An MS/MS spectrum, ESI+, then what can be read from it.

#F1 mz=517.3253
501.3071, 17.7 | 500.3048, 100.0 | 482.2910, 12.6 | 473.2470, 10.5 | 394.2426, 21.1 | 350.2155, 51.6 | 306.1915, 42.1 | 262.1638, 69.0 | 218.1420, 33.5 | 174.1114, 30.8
Mass differences fit H2O + NH3 to 482.2910. Ranked ion formulas (unconfirmed): C29H45N2O6+ 0.11. Eluted at 2.7 min.

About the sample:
Organism or sample type: Homo sapiens
Acquired on: maXis
Preparation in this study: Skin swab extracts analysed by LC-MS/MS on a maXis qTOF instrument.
Material: skin swab extract
Title: skin swabs
